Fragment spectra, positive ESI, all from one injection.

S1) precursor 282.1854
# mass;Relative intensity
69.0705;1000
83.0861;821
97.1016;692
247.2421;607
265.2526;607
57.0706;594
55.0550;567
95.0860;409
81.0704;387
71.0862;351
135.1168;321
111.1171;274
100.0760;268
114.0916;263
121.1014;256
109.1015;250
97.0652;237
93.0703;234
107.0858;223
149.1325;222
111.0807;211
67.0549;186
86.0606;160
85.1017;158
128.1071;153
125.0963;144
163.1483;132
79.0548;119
Candidate ion formulas, none certain: C19H24NO+ 0.82. Top candidate: [M+H]+ of C19H23NO. Under C19H24NO+: main product ions: 163.1483 C12H19+, 149.1325 C11H17+, 135.1168 C10H15+, 128.1071 C7H14NO+, 125.0963 C8H13O+, 121.1014 C9H13+, 114.0916 C6H12NO+, 111.1171 C8H15+, 111.0807 C7H11O+, 109.1015 C8H13+, 107.0858 C8H11+, 100.0760 C5H10NO+, 97.1016 C7H13+, 97.0652 C6H9O+, 95.0860 C7H11+, 93.0703 C7H9+, 86.0606 C4H8NO+, 85.1017 C6H13+, 83.0861 C6H11+, 81.0704 C6H9+, 79.0548 C6H7+, 71.0862 C5H11+, 69.0705 C5H9+, 67.0549 C5H7+, 57.0706 C4H9+, 55.0550 C4H7+. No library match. The spectrum may be mixed. Elutes at 590 s. Collision energy 40.

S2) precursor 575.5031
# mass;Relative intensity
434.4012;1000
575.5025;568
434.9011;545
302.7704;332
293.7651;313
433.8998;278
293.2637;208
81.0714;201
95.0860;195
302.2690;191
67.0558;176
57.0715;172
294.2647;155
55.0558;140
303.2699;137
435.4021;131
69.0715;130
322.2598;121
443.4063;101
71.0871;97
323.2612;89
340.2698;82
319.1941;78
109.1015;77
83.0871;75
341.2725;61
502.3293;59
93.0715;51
Ion formula C37H67O4+; adduct and structure open. A better scan would help confirm this. Some main peaks are unassigned, so the spectrum may be mixed. The spectrum may be mixed. Elutes at 590 s. Collision energy 40.

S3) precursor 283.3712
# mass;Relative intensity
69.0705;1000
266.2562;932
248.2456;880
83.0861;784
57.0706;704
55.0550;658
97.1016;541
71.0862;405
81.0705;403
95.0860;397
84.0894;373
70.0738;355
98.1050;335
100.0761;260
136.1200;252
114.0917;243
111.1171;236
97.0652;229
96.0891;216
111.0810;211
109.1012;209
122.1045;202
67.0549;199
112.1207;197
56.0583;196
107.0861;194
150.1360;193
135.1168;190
Fragments with one fitting formula: 83.0861 C6H11+, 81.0705 C6H9+, 71.0862 C5H11+, 69.0705 C5H9+, 67.0549 C5H7+, 57.0706 C4H9+, 55.0550 C4H7+. No formula scored well. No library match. The spectrum may be mixed. Elutes at 591 s. Collision energy 40.

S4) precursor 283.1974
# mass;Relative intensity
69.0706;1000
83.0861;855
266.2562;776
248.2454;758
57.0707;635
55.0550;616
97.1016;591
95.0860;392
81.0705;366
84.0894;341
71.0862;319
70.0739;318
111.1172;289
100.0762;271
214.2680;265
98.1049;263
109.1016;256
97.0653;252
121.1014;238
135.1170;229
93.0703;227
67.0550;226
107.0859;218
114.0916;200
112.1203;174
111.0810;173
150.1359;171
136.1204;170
Fragments with one fitting formula: 83.0861 C6H11+, 81.0705 C6H9+, 71.0862 C5H11+, 69.0706 C5H9+, 67.0550 C5H7+, 57.0707 C4H9+, 55.0550 C4H7+. No formula scored well. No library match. The spectrum may be mixed. Elutes at 591 s. Collision energy 40.

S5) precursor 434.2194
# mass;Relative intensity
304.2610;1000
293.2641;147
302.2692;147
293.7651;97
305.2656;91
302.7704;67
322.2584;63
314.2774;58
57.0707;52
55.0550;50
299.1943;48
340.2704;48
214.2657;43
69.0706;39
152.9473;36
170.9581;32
Fragments with one fitting formula: 57.0707 C4H9+, 55.0550 C4H7+. No formula scored well. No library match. Elutes at 591 s. Collision energy 40.

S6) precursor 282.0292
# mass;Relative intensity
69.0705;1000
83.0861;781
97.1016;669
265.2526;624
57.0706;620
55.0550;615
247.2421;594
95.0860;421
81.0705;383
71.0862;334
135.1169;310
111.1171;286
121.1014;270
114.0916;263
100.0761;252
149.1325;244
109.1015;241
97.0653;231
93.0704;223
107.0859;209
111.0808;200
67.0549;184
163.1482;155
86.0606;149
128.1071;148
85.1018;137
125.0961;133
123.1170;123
Fragments with one fitting formula: 114.0916 C6H12NO+, 100.0761 C5H10NO+, 97.0653 C6H9O+, 86.0606 C4H8NO+, 81.0705 C6H9+, 71.0862 C5H11+, 69.0705 C5H9+, 67.0549 C5H7+, 57.0706 C4H9+, 55.0550 C4H7+. No formula scored well. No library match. The spectrum may be mixed. Elutes at 592 s. Collision energy 40.

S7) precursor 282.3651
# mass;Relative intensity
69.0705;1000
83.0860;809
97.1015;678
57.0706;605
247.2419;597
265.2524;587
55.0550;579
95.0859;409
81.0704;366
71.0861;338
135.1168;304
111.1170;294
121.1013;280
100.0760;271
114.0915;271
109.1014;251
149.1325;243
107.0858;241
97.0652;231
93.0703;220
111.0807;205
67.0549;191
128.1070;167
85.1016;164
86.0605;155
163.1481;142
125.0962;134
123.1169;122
Fragments with one fitting formula: 81.0704 C6H9+, 71.0861 C5H11+, 69.0705 C5H9+, 67.0549 C5H7+, 57.0706 C4H9+, 55.0550 C4H7+. No formula scored well. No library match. The spectrum may be mixed. Elutes at 592 s. Collision energy 40.

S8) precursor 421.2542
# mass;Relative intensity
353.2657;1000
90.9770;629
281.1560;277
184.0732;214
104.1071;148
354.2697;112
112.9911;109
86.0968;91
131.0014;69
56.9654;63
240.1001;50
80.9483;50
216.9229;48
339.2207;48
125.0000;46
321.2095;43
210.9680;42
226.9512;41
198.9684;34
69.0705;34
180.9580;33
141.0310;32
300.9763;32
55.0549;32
Fragments with one fitting formula: 104.1071 C5H14NO+, 86.0968 C5H12N+. No formula scored well. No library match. Elutes at 592 s. Collision energy 40.

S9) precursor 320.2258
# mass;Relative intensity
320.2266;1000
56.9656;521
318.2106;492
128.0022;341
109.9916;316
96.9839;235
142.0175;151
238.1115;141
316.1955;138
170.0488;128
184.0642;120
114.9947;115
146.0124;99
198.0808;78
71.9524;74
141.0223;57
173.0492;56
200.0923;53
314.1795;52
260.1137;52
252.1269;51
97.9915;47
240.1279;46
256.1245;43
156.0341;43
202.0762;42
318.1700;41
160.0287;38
Likely calcium adduct ion: CaC18H34NO+. Confidence 0.55. The spectrum may be mixed. Elutes at 592 s. Collision energy 40.

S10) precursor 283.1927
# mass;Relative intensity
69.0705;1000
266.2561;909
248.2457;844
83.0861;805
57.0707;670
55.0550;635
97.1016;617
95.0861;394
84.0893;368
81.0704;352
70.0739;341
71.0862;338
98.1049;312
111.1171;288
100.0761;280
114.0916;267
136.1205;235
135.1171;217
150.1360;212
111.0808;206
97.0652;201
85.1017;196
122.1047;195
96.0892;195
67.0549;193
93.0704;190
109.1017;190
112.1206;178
Fragments with one fitting formula: 135.1171 C10H15+, 111.1171 C8H15+, 109.1017 C8H13+, 97.1016 C7H13+, 97.0652 C6H9O+, 95.0861 C7H11+, 93.0704 C7H9+, 85.1017 C6H13+, 83.0861 C6H11+, 81.0704 C6H9+, 71.0862 C5H11+, 69.0705 C5H9+, 67.0549 C5H7+, 57.0707 C4H9+, 55.0550 C4H7+. No formula scored well. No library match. The spectrum may be mixed. Elutes at 593 s. Collision energy 40.

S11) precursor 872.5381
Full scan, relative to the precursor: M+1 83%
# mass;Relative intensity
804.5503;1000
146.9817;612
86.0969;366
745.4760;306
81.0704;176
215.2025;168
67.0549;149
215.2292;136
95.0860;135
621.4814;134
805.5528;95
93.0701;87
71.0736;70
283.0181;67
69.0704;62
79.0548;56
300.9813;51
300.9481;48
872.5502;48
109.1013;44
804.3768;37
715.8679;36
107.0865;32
Fragments with one fitting formula: 95.0860 C7H11+, 93.0701 C7H9+, 86.0969 C5H12N+, 81.0704 C6H9+, 79.0548 C6H7+, 69.0704 C5H9+, 67.0549 C5H7+. No formula scored well. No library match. Elutes at 593 s. Collision energy 40.

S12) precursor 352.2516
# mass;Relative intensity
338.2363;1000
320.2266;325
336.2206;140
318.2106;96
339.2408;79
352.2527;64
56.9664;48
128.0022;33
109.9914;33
Neutral losses: CH4O to 320.2266. Candidate ion formulas, none certain: C17H38NO4S+ 0.76. Under C17H38NO4S+: fragment formulas: 338.2363 C16H36NO4S+, 336.2206 C16H34NO4S+, 320.2266 C16H34NO3S+, 318.2106 C16H32NO3S+. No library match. Elutes at 593 s. Collision energy 40.

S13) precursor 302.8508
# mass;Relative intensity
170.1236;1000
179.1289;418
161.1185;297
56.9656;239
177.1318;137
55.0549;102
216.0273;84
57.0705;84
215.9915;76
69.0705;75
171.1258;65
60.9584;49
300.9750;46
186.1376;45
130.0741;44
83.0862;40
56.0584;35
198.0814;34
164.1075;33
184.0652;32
Fragments with one fitting formula: 69.0705 C5H9+, 57.0705 C4H9+, 55.0549 C4H7+. No formula scored well. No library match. The spectrum may be mixed. Elutes at 594 s. Collision energy 40.

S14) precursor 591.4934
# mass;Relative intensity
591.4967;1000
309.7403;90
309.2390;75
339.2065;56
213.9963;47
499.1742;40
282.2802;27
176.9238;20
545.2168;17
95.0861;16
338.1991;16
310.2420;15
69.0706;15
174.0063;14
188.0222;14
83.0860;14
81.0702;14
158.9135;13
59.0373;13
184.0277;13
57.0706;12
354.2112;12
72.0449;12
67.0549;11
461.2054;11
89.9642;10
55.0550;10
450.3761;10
Fragments with one fitting formula: 95.0861 C7H11+, 83.0860 C6H11+, 81.0702 C6H9+, 72.0449 C3H6NO+, 69.0706 C5H9+, 67.0549 C5H7+, 57.0706 C4H9+, 55.0550 C4H7+. No formula scored well. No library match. Elutes at 594 s. Collision energy 40.

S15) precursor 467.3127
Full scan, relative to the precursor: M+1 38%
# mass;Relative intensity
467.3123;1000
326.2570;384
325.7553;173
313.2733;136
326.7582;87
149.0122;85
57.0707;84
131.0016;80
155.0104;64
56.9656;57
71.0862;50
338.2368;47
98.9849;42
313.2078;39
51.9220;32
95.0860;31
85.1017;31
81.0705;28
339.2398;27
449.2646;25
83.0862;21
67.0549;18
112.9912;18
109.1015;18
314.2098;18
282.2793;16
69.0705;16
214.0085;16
Fragments with one fitting formula: 95.0860 C7H11+, 85.1017 C6H13+, 83.0862 C6H11+, 81.0705 C6H9+, 71.0862 C5H11+, 57.0707 C4H9+. No formula scored well. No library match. Elutes at 594 s. Collision energy 40.

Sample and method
Species: Triticum aestivum
MS platform: Thermo Q Exactive HF-X Orbitrap
Sample: method: positive polarity, C18; strain: Zhengmai 7698; material: grain; extract: 80% methanol; sample source: wheat grains; chromatography: Reversed phase; Thermo Hypersil GOLD C18 (100 x 2.1mm, 1.9um)
Project: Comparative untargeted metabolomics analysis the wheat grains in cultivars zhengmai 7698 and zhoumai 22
